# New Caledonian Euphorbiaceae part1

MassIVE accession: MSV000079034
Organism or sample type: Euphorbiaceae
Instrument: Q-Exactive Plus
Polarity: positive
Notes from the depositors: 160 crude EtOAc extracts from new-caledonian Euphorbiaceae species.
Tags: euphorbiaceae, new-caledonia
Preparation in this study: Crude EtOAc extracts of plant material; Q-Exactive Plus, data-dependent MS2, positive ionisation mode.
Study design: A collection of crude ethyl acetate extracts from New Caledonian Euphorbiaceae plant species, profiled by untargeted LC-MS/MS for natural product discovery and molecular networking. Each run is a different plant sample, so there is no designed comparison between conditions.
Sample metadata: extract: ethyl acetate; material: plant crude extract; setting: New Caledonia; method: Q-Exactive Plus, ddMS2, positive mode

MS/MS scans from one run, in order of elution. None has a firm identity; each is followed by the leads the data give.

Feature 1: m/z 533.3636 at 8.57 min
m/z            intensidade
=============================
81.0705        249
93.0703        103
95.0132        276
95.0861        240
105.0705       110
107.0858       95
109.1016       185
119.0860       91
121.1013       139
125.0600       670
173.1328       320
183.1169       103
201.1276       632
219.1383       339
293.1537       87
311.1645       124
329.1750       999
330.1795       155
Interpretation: Small ions: 173.1328 C13H17+, 125.0600 C7H9O2+, 119.0860 C9H11+, 109.1016 C8H13+, 107.0858 C8H11+, 95.0861 C7H11+, 95.0132 C5H3O2+, 93.0703 C7H9+, 81.0705 C6H9+.

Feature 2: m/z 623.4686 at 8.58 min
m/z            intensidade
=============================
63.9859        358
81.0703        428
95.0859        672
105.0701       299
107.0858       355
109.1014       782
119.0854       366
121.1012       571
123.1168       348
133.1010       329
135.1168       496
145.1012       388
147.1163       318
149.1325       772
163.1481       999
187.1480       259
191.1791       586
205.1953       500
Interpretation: Small ions: 163.1481 C12H19+, 149.1325 C11H17+, 123.1168 C9H15+, 119.0854 C9H11+, 109.1014 C8H13+, 107.0858 C8H11+, 105.0701 C8H9+, 95.0859 C7H11+, 81.0703 C6H9+.

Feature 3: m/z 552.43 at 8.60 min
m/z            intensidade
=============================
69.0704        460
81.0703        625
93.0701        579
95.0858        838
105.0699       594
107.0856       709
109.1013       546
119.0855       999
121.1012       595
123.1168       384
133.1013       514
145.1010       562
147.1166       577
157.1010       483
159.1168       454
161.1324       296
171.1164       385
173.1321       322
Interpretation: Small ions: 173.1321 C13H17+, 171.1164 C13H15+, 161.1324 C12H17+, 157.1010 C12H13+, 123.1168 C9H15+, 119.0855 C9H11+, 109.1013 C8H13+, 107.0856 C8H11+, 105.0699 C8H9+, 95.0858 C7H11+, 93.0701 C7H9+, 81.0703 C6H9+, 69.0704 C5H9+.

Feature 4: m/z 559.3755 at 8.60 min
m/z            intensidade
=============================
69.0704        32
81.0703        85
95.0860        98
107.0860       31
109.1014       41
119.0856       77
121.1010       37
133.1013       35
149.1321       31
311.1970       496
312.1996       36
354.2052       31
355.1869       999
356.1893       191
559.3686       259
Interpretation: Small ions: 119.0856 C9H11+, 95.0860 C7H11+, 81.0703 C6H9+.

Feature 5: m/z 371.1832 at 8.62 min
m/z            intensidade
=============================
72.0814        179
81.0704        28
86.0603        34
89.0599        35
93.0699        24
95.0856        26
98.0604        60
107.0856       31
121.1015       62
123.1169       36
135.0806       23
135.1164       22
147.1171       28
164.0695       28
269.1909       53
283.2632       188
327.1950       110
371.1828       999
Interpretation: Small ions: 135.0806 C9H11O+, 123.1169 C9H15+, 107.0856 C8H11+, 98.0604 C5H8NO+, 95.0856 C7H11+, 93.0699 C7H9+, 89.0599 C4H9O2+, 86.0603 C4H8NO+, 81.0704 C6H9+.

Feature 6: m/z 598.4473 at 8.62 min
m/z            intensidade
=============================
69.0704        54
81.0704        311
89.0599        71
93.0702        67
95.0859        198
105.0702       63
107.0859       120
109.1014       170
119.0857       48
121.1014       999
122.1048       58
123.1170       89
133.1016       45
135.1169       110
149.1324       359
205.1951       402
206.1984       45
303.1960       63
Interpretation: Small ions: 149.1324 C11H17+, 123.1170 C9H15+, 109.1014 C8H13+, 107.0859 C8H11+, 105.0702 C8H9+, 95.0859 C7H11+, 93.0702 C7H9+, 89.0599 C4H9O2+, 81.0704 C6H9+, 69.0704 C5H9+.

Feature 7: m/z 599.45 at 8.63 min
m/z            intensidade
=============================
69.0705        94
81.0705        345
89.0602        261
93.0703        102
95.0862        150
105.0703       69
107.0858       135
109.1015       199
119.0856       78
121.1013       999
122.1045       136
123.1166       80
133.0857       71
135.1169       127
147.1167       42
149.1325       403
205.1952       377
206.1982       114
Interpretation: Likely formula C37H56O5 ([M+NH4]+, ion C37H60NO5+). The selected precursor is its M+1 isotope peak.

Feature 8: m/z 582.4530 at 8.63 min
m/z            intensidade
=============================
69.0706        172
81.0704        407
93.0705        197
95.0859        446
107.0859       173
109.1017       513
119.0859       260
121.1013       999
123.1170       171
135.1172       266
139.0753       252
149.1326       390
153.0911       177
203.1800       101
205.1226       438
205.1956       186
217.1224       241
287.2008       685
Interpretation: Small ions: 153.0911 C9H13O2+, 149.1326 C11H17+, 123.1170 C9H15+, 119.0859 C9H11+, 109.1017 C8H13+, 107.0859 C8H11+, 95.0859 C7H11+, 81.0704 C6H9+.

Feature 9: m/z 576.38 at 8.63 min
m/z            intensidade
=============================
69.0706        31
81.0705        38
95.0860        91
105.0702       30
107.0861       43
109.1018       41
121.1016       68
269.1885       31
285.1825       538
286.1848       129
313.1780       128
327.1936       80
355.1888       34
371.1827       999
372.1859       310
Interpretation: Small ions: 95.0860 C7H11+.

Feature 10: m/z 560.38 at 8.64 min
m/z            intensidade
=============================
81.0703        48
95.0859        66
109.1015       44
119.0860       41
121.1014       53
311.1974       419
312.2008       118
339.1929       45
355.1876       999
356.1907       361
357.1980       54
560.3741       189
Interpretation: Small ions: 95.0859 C7H11+.

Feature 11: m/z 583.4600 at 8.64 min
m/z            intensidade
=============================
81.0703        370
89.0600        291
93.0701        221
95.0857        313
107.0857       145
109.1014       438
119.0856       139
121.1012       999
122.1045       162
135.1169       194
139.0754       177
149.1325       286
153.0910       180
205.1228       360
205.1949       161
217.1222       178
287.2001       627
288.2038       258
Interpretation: Small ions: 149.1325 C11H17+, 119.0856 C9H11+, 109.1014 C8H13+, 107.0857 C8H11+, 95.0857 C7H11+, 93.0701 C7H9+, 89.0600 C4H9O2+, 81.0703 C6H9+.

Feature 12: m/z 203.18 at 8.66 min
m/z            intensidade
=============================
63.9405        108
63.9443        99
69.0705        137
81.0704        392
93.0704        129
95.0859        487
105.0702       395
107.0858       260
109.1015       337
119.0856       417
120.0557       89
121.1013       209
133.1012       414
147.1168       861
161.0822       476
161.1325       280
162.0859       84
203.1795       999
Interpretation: Small ions: 161.1325 C12H17+, 119.0856 C9H11+, 109.1015 C8H13+, 107.0858 C8H11+, 105.0702 C8H9+, 95.0859 C7H11+, 93.0704 C7H9+, 81.0704 C6H9+.

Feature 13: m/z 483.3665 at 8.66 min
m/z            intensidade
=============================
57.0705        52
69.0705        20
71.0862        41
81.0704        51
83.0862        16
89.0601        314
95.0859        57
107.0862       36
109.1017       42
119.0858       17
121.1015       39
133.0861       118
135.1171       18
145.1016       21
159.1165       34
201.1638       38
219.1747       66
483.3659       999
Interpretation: Small ions: 119.0858 C9H11+, 109.1017 C8H13+, 95.0859 C7H11+, 89.0601 C4H9O2+, 81.0704 C6H9+.

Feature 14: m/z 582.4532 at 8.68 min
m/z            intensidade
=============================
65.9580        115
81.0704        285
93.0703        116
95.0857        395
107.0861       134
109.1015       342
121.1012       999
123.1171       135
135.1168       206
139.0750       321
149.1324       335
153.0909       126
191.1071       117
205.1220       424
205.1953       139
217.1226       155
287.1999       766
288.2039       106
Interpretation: Small ions: 149.1324 C11H17+, 123.1171 C9H15+, 109.1015 C8H13+, 107.0861 C8H11+, 95.0857 C7H11+, 93.0703 C7H9+, 81.0704 C6H9+.

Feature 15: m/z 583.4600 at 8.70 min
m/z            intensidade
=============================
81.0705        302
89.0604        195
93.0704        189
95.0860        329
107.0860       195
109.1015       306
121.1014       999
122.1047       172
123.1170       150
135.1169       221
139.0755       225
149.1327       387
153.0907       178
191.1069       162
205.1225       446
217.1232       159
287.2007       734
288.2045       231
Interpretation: Small ions: 149.1327 C11H17+, 139.0755 C8H11O2+, 123.1170 C9H15+, 109.1015 C8H13+, 107.0860 C8H11+, 95.0860 C7H11+, 93.0704 C7H9+.

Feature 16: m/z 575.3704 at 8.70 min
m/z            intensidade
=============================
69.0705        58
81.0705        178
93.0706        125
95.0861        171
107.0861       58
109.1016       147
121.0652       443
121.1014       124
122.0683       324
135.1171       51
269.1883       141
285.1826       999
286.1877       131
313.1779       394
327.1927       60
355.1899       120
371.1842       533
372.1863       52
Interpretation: Small ions: 121.0652 C8H9O+, 109.1016 C8H13+, 107.0861 C8H11+, 95.0861 C7H11+.

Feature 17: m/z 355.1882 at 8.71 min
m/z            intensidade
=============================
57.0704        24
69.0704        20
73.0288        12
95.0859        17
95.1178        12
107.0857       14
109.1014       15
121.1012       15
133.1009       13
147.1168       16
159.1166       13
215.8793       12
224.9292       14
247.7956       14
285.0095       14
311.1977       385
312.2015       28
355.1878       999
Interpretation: Small ions: 69.0704 C5H9+, 57.0704 C4H9+.

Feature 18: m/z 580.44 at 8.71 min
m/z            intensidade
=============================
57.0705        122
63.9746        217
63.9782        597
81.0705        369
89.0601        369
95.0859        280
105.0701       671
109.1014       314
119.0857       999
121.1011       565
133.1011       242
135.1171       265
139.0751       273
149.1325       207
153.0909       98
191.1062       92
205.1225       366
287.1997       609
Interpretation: Small ions: 149.1325 C11H17+, 119.0857 C9H11+, 109.1014 C8H13+, 105.0701 C8H9+, 95.0859 C7H11+, 89.0601 C4H9O2+.

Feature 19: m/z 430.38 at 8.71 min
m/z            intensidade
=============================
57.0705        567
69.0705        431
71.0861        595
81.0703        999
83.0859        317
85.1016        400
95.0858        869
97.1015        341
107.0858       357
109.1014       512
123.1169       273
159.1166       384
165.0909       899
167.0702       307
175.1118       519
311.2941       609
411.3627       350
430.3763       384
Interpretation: Small ions: 123.1169 C9H15+, 109.1014 C8H13+, 107.0858 C8H11+, 97.1015 C7H13+, 95.0858 C7H11+, 85.1016 C6H13+, 83.0859 C6H11+, 81.0703 C6H9+, 71.0861 C5H11+.

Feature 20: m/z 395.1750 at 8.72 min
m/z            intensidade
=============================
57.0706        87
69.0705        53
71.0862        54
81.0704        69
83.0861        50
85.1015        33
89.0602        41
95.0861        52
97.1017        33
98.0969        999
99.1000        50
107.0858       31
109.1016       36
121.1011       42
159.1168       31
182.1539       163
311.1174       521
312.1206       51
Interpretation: Small ions: 98.0969 C6H12N+, 95.0861 C7H11+, 83.0861 C6H11+, 81.0704 C6H9+.

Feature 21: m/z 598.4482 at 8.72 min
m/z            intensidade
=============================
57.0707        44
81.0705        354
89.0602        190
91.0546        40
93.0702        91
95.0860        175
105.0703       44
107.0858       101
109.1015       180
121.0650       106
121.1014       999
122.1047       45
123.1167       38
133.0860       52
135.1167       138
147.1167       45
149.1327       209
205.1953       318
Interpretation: Small ions: 149.1327 C11H17+, 121.0650 C8H9O+, 109.1015 C8H13+, 107.0858 C8H11+, 95.0860 C7H11+, 93.0702 C7H9+, 89.0602 C4H9O2+, 81.0705 C6H9+.

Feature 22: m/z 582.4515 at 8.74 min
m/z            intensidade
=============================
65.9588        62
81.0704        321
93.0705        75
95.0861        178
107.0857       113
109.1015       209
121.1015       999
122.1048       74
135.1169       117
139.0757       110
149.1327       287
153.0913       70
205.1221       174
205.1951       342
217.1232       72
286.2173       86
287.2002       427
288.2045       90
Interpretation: Small ions: 153.0913 C9H13O2+, 149.1327 C11H17+, 139.0757 C8H11O2+, 109.1015 C8H13+, 107.0857 C8H11+, 95.0861 C7H11+, 93.0705 C7H9+, 81.0704 C6H9+.

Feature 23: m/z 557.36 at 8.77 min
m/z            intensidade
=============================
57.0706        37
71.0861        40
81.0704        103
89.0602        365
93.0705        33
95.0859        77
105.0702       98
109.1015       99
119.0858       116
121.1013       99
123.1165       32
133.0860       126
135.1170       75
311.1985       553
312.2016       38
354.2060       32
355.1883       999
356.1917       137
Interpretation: Small ions: 119.0858 C9H11+, 109.1015 C8H13+, 105.0702 C8H9+, 95.0859 C7H11+, 89.0602 C4H9O2+, 81.0704 C6H9+.

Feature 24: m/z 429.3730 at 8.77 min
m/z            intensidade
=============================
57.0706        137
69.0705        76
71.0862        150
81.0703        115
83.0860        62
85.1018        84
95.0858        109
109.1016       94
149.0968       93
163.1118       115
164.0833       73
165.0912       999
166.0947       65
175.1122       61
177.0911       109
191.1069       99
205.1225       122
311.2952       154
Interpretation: Small ions: 165.0912 C10H13O2+, 163.1118 C11H15O+, 109.1016 C8H13+, 95.0858 C7H11+, 83.0860 C6H11+, 81.0703 C6H9+.

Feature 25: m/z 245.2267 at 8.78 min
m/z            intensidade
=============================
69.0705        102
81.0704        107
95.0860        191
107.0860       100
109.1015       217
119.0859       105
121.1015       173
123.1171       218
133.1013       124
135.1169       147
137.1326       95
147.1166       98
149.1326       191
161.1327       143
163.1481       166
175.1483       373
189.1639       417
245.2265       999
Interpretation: The ion at 123.1171 would be the monomer if this is a proton-bound dimer. Small ions: 163.1481 C12H19+, 161.1327 C12H17+, 149.1326 C11H17+, 137.1326 C10H17+, 123.1171 C9H15+, 119.0859 C9H11+, 109.1015 C8H13+, 107.0860 C8H11+, 95.0860 C7H11+, 81.0704 C6H9+.
